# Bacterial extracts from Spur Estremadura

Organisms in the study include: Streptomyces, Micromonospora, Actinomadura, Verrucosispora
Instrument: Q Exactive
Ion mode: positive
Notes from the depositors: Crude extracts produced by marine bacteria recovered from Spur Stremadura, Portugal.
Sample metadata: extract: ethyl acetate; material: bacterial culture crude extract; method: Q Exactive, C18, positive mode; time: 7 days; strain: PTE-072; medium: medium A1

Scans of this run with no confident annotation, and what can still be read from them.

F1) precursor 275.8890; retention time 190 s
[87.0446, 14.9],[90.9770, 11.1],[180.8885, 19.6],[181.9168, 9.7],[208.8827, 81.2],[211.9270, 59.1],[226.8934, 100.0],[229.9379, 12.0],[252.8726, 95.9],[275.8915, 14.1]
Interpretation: Likely inorganic or metal-containing ion.

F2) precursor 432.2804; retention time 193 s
[87.0444, 5.2] (C4H7O2+),[89.0602, 100.0] (C4H9O2+),[131.0704, 2.0],[133.0859, 67.5] (C6H13O3+),[177.1120, 22.1] (C8H17O4+),[221.1384, 3.7],[327.2028, 2.1],[371.2284, 2.9],[415.2539, 24.4] (C18H39O10+ (loss of NH3))
Interpretation: Likely Nonaethylene glycol, OCCOCCOCCOCCOCCOCCOCCOCCOCCO (C18H38O10, [M+NH4]+). Class: Organooxygen compounds.
Candidates for C18H38O10 [M+NH4]+, with the chance of each: 0.88 Nonaethylene glycol, OCCOCCOCCOCCOCCOCCOCCOCCOCCO | 0.12 other

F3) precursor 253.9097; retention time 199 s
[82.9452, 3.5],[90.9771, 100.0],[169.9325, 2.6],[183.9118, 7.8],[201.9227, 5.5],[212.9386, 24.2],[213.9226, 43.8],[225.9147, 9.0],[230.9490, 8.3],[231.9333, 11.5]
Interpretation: Likely inorganic or metal-containing ion.

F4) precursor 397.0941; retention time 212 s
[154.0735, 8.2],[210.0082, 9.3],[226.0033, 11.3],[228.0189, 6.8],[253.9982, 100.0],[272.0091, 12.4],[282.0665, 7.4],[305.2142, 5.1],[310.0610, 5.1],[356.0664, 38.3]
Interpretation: Reads as iron adduct ion (FeC17H25O7+).

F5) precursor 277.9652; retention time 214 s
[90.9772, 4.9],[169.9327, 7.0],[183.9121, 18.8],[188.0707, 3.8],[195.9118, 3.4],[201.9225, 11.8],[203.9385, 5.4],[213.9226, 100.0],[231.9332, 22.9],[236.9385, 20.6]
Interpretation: Likely inorganic or metal-containing ion.

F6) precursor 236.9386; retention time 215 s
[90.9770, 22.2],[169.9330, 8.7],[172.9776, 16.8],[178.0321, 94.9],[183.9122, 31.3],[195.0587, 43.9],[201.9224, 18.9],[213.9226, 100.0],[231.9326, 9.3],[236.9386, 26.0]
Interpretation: Likely inorganic or metal-containing ion.

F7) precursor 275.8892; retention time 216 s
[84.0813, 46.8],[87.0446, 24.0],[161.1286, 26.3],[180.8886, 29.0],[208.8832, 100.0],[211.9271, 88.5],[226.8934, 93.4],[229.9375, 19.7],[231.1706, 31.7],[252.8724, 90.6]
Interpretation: Likely inorganic or metal-containing ion.

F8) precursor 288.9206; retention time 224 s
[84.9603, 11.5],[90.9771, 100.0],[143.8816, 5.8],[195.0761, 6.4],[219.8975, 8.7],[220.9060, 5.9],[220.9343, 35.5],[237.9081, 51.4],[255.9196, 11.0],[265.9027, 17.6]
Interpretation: Likely inorganic or metal-containing ion.

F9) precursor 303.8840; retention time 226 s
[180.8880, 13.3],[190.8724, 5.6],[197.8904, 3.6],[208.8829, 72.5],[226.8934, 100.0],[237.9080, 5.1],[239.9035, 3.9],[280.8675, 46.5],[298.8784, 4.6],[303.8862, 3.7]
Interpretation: Likely inorganic or metal-containing ion.

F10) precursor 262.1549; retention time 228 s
[90.9771, 33.3],[100.0397, 100.0] (C4H6NO2+),[118.0654, 17.3] (C8H8N+),[130.0653, 6.6] (C9H8N+),[157.0759, 12.5] (C10H9N2+),[158.0598, 10.2] (C10H8NO+),[171.0912, 3.6],[175.0865, 39.8] (C10H11N2O+ (loss of C4H9NO)),[199.0862, 4.8] (C12H11N2O+ (loss of C2H9NO)),[217.0970, 51.8] (C12H13N2O2+ (loss of C2H7N))
Interpretation: Best ion formula, uncertain: C14H20N3O2+. Another ion of the same compound would help confirm this.

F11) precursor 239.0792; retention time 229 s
[130.0653, 100.0] (C9H8N+),[239.0791, 36.2] (precursor)
Interpretation: Tentatively N-Acetyl-beta-oxotryptamine, CC(=O)NCC(=O)c1c[nH]c2ccccc12 (C12H12N2O2, [M+Na]+). Another ion of the same compound would help confirm this.

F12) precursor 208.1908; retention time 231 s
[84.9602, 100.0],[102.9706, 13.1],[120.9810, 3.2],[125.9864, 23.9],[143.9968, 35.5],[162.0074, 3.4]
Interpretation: Best ion formula, uncertain: C10H26NO3+. This spectrum alone may not be enough to confirm it. Some main peaks are unassigned, so the spectrum may be mixed.

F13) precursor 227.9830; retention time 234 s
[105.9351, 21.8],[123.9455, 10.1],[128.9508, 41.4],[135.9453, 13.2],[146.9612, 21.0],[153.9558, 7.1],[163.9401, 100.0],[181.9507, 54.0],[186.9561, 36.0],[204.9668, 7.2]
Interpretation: Likely inorganic or metal-containing ion.

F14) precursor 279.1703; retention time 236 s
[80.9485, 14.3],[86.0970, 40.0] (C5H12N+),[107.0496, 16.6] (C7H7O+),[128.1071, 37.0] (C7H14NO+),[145.1336, 100.0] (C7H17N2O+),[213.9228, 23.6],[214.9228, 36.5],[237.9381, 10.7],[261.1591, 16.2] (C15H21N2O2+ (loss of H2O)),[279.1706, 24.7] (precursor)
Interpretation: Tentatively N1-acetyl-N7-o-hydroxyphenylacetyl cadaverine, CC(=O)NCCCCCNC(=O)Cc1ccccc1O or a related isomer (C15H22N2O3, [M+H]+). Class: Phenols.
Candidates for C15H22N2O3 [M+H]+, with the chance of each: 0.39 N1-acetyl-N7-o-hydroxyphenylacetyl cadaverine, CC(=O)NCCCCCNC(=O)Cc1ccccc1O | 0.03 CC(=O)NCCCCCNC(=O)Cc1ccc(O)cc1 (in silico) | 0.58 other

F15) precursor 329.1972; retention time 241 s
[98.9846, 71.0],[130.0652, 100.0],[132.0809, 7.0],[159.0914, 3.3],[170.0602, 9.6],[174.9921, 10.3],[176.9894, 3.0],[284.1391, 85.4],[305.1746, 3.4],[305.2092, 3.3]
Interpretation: Mass differences fit C2H7N to 284.1391. Fragments with one fitting formula: 132.0809 C9H10N+, 130.0652 C9H8N+.

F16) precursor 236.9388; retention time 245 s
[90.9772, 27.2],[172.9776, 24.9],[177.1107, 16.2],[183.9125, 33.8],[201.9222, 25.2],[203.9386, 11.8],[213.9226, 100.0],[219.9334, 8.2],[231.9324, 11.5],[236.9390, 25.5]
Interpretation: Likely inorganic or metal-containing ion.

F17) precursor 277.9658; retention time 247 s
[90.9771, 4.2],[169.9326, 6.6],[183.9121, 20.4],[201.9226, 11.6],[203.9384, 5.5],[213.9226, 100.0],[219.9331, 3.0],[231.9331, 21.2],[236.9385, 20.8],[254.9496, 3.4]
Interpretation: Likely inorganic or metal-containing ion.

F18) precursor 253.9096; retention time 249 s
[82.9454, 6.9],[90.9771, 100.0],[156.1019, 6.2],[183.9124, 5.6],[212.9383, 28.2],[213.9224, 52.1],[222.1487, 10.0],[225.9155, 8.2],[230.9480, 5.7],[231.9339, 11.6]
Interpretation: Likely inorganic or metal-containing ion.

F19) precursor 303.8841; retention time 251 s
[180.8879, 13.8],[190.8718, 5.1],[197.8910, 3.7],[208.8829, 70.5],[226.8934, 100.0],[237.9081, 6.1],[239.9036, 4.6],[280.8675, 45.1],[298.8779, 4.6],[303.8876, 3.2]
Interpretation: Likely inorganic or metal-containing ion.

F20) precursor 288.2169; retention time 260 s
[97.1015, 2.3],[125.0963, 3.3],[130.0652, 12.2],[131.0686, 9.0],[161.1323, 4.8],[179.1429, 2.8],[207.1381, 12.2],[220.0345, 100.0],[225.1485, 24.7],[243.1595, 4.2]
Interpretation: Best ion formula, uncertain: C15H30NO4+. Some main peaks are unassigned, so the spectrum may be mixed.

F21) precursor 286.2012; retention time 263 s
[84.0814, 45.6] (C5H10N+),[85.0846, 16.9],[130.0652, 11.2] (C9H8N+),[131.0685, 4.6],[149.1326, 11.7] (C11H17+),[177.1277, 6.3] (C12H17O+),[185.1175, 3.9],[223.1328, 100.0] (C13H19O3+ (loss of C2H9NO)),[241.1433, 31.8] (C13H21O4+ (loss of C2H7N)),[286.1992, 10.0] (precursor)
Interpretation: Best ion formula, uncertain: C15H28NO4+.

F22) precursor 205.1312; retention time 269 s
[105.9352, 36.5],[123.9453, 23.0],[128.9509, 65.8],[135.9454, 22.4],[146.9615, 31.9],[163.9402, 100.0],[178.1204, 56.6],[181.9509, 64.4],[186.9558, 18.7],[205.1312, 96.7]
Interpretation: Likely inorganic or metal-containing ion. A better scan would help confirm this.

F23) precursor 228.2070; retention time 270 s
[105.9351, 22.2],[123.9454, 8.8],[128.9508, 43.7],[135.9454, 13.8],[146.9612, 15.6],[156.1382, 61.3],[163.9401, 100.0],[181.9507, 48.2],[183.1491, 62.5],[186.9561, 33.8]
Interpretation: Likely inorganic or metal-containing ion.

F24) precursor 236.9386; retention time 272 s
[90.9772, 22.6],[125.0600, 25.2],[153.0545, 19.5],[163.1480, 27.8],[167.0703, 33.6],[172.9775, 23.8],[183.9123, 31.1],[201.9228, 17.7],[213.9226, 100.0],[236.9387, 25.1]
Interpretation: Likely inorganic or metal-containing ion. A better scan would help confirm this.

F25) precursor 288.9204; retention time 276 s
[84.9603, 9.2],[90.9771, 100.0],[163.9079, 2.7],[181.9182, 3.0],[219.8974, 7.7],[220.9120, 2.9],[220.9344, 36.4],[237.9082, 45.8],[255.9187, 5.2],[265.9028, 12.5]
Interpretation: Likely inorganic or metal-containing ion.

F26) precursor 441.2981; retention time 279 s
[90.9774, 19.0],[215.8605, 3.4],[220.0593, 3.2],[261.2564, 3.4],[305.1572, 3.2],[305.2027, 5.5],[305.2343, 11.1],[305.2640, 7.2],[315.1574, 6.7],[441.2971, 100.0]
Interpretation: Best ion formula, uncertain: C26H42NaO4+. A better scan would help confirm this.

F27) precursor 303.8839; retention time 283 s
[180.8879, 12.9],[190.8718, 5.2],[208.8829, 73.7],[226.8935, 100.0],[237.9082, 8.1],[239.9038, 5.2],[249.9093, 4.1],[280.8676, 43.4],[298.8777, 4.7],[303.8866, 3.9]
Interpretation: Likely inorganic or metal-containing ion.

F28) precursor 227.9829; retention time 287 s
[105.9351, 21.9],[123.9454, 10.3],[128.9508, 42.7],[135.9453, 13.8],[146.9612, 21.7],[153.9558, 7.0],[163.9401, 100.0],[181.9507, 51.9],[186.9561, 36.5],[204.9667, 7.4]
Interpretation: Likely inorganic or metal-containing ion.

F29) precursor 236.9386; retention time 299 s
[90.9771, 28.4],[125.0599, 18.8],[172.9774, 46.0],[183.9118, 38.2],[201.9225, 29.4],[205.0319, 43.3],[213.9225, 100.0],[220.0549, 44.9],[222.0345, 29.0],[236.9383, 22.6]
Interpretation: Likely inorganic or metal-containing ion. A better scan would help confirm this.

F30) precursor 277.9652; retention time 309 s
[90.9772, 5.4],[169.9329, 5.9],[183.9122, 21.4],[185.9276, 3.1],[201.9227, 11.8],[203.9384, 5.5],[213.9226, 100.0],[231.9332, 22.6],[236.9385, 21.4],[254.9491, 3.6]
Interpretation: Likely inorganic or metal-containing ion.
